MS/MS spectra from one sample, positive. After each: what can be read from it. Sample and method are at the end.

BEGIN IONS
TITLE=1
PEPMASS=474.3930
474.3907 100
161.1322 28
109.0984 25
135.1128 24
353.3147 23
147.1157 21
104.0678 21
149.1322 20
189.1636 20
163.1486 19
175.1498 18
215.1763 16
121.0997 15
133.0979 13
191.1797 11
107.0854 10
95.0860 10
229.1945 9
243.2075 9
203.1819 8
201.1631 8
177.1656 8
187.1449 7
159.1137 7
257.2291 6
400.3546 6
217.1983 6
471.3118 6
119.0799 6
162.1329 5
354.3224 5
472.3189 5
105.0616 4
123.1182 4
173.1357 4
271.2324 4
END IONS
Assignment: Fragment formulas: 189.1636 C14H21+, 163.1486 C12H19+, 161.1322 C12H17+, 149.1322 C11H17+, 147.1157 C11H15+, 121.0997 C9H13+. Composition C30H52NO3+; not identified further. Retention time: 5.7 min.

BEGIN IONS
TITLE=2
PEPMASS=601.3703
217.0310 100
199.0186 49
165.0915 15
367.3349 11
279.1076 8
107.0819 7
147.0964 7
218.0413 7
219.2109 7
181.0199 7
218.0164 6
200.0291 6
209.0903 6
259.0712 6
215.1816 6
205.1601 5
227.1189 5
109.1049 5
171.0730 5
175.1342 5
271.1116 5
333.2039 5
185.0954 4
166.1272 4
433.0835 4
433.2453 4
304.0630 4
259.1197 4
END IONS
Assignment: Likely formula C33H54O8 ([M+Na]+, ion C33H54NaO8+). Likely class: Steroids and steroid derivatives. A better scan would help confirm this. Estimated probability 0.86. Retention time: 6.6 min.

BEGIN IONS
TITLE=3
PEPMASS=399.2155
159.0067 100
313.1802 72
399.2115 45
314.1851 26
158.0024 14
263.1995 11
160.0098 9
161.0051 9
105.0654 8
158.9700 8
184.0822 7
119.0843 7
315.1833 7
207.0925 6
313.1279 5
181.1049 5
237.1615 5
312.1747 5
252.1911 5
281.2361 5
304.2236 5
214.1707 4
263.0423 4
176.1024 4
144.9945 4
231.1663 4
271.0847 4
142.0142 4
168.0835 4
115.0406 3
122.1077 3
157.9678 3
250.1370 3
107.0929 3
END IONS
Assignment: Peaks explained: 313.1802 C20H25O3+, 263.1995 C17H27O2+, 237.1615 C18H21+, 119.0843 C9H11+. Best ion formula, uncertain: C24H31O5+. Estimated probability 0.84. Retention time: 6.6 min.
Ranked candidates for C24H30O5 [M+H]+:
Beraprost, CC#CCC(C)C(O)C=CC1C(O)CC2Oc3c(CCCC(=O)O)cccc3C21, p=0.26
Cc1cc(C)c(C2=C(OC(=O)OC(C)C)C3(C)C4CCC(O4)C3(C)C2=O)c(C)c1, p=0.04
other, p=0.70

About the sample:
Source given for the study: animalia
MS platform: maXis
Preparation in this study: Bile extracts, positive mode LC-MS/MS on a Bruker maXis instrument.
Method: positive mode LC-MS/MS, maXis
Material: intestine
Data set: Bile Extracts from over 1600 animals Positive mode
